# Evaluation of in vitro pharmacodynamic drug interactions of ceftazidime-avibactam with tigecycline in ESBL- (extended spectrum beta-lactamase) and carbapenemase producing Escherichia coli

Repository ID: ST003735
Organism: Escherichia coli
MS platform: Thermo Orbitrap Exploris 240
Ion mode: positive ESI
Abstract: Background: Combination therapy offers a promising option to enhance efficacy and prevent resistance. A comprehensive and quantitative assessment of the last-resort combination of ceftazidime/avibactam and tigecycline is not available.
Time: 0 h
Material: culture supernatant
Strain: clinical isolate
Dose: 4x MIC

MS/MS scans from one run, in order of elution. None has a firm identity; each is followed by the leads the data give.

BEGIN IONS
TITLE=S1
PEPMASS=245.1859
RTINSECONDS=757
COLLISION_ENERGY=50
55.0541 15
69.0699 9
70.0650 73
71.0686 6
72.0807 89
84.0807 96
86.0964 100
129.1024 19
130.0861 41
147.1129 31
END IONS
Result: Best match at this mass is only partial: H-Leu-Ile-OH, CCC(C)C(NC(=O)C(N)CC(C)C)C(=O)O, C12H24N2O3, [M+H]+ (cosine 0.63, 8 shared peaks). Low-mass fragments fit 147.1129 C6H15N2O2+, 130.0861 C6H12NO2+, 129.1024 C6H13N2O+, 86.0964 C5H12N+, 84.0807 C5H10N+, 72.0807 C4H10N+, 70.0650 C4H8N+, 69.0699 C5H9+, 55.0541 C4H7+.

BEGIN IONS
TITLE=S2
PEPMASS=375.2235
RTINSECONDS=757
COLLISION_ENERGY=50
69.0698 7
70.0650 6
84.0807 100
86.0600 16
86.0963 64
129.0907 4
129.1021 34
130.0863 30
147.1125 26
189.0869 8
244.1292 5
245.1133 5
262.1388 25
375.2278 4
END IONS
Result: Ion C16H31N4O6+, likely [M+H]+ of C16H30N4O6; structure open.
Annotated peaks: 69.0698 = C5H9+; 70.0650 = C4H8N+; 84.0807 = C5H10N+; 86.0600 = C4H8NO+; 86.0963 = C5H12N+; 129.0907 = C7H13O2+; 129.1021 = C6H13N2O+; 130.0863 = C6H12NO2+; 147.1125 = C6H15N2O2+; 189.0869 = C7H13N2O4+; 244.1292 = C10H18N3O4+; 245.1133 = C10H17N2O5+; 262.1388 = C10H20N3O5+; 375.2278 = C16H31N4O6+ (precursor)
Structure candidates for C16H30N4O6 [M+H]+, most likely first: isoleucylaspartyllysine, CCC(C)C(N)C(=O)NC(CC(=O)O)C(=O)NC(CCCCN)C(=O)O, p=0.24; leucylaspartyllysine, CC(C)CC(N)C(=O)NC(CC(=O)O)C(=O)NC(CCCCN)C(=O)O, p=0.07; not listed, p=0.69

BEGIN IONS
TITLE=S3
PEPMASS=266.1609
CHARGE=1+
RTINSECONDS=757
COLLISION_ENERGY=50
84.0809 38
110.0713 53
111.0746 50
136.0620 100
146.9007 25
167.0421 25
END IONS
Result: Ion formula C12H20N5O2+; adduct and structure open. Likely class: Carboxylic acids and derivatives. This scan alone may not settle the call.
Annotated peaks: 84.0809 = C5H10N+; 110.0713 = C5H8N3+; 136.0620 = C5H6N5+

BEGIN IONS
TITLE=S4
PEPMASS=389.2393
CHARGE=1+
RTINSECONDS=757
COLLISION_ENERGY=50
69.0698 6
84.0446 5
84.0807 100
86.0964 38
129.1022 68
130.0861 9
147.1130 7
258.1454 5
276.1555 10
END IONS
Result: [M+H]+ of C17H32N4O6; a weak lead is Lys-Ile-Glu, CCC(C)C(NC(=O)C(N)CCCCN)C(=O)NC(CCC(=O)O)C(=O)O or something close to it. Likely class: Polypeptides.
Annotated peaks: 69.0698 = C5H9+; 84.0446 = C4H6NO+; 84.0807 = C5H10N+; 86.0964 = C5H12N+; 129.1022 = C6H13N2O+; 130.0861 = C6H12NO2+; 147.1130 = C6H15N2O2+; 258.1454 = C11H20N3O4+; 276.1555 = C11H22N3O5+
Structure candidates for C17H32N4O6 [M+H]+, most likely first: Lys-Ile-Glu, CCC(C)C(NC(=O)C(N)CCCCN)C(=O)NC(CCC(=O)O)C(=O)O, p=0.30; Lys-Leu-Glu, CC(C)CC(NC(=O)C(N)CCCCN)C(=O)NC(CCC(=O)O)C(=O)O, p=0.11; not listed, p=0.59

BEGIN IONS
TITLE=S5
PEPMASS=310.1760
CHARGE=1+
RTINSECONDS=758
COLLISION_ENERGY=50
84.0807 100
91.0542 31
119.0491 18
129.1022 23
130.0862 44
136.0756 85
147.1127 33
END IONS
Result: [M+H]+ of C15H23N3O4; probably tyrosyllysine, NCCCCC(NC(=O)C(N)Cc1ccc(O)cc1)C(=O)O or a near isomer. Likely class: Carboxylic acids and derivatives.
Annotated peaks: 84.0807 = C5H10N+; 91.0542 = C7H7+; 119.0491 = C8H7O+; 129.1022 = C6H13N2O+; 130.0862 = C6H12NO2+; 136.0756 = C8H10NO+; 147.1127 = C6H15N2O2+
Structure candidates for C15H23N3O4 [M+H]+, most likely first: tyrosyllysine, NCCCCC(NC(=O)C(N)Cc1ccc(O)cc1)C(=O)O, p=0.73; not listed, p=0.27

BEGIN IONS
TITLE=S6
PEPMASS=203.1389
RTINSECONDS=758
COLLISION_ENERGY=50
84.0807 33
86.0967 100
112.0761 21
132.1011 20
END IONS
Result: Ion C9H19N2O3+, likely [M+H]+ of C9H18N2O3; structure open. Likely class: Carboxylic acids and derivatives.
Annotated peaks: 84.0807 = C5H10N+; 86.0967 = C5H12N+; 112.0761 = C6H10NO+ (loss of C3H9NO2); 132.1011 = C6H14NO2+ (loss of C3H5NO)
Structure candidates for C9H18N2O3 [M+H]+, most likely first: Ala-Ile, CCC(C)C(NC(=O)C(C)N)C(=O)O, p=0.42; Ala-Leu, CC(C)CC(NC(=O)C(C)N)C(=O)O, p=0.03; not listed, p=0.55

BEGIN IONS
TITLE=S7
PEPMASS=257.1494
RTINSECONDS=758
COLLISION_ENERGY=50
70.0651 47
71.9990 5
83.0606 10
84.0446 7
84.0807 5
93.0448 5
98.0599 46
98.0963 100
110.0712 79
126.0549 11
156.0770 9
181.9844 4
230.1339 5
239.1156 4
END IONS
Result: Ion C12H21N2O4+, likely [M+H]+ of C12H20N2O4; structure open. Likely class: Carboxylic acids and derivatives. The spectrum may be mixed.
Annotated peaks: 70.0651 = C4H8N+; 83.0606 = C4H7N2+; 84.0446 = C4H6NO+; 84.0807 = C5H10N+; 93.0448 = C5H5N2+; 98.0599 = C5H8NO+; 98.0963 = C6H12N+; 126.0549 = C6H8NO2+
Structure candidates for C12H20N2O4 [M+H]+, most likely first: CCC(C)C(NC(=O)CN1CCCC1=O)C(=O)O, p=0.10; CC(C)CC(NC(=O)C1CCCN1C=O)C(=O)O (in silico), p=0.06; CCC(C)C(NC(=O)C1CCCN1C=O)C(=O)O (in silico), p=0.05; CC(C)CC(NC(=O)CN1CCCC1=O)C(=O)O, p=0.03; not listed, p=0.76

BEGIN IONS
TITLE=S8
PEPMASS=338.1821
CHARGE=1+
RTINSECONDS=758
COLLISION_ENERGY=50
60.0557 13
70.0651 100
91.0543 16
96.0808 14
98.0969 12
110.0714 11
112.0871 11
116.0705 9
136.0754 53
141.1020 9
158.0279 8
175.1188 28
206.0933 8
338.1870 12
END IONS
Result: [M+H]+ of C15H23N5O4; probably Kyotorphin, N=C(N)NCCCC(NC(=O)C(N)Cc1ccc(O)cc1)C(=O)O or a near isomer. Likely class: Carboxylic acids and derivatives.
Annotated peaks: 70.0651 = C4H8N+; 91.0543 = C7H7+; 96.0808 = C6H10N+; 98.0969 = C6H12N+; 110.0714 = C5H8N3+; 112.0871 = C5H10N3+; 116.0705 = C5H10NO2+; 136.0754 = C8H10NO+; 141.1020 = C7H13N2O+; 175.1188 = C6H15N4O2+
Structure candidates for C15H23N5O4 [M+H]+, most likely first: Kyotorphin, N=C(N)NCCCC(NC(=O)C(N)Cc1ccc(O)cc1)C(=O)O, p=0.80; not listed, p=0.20
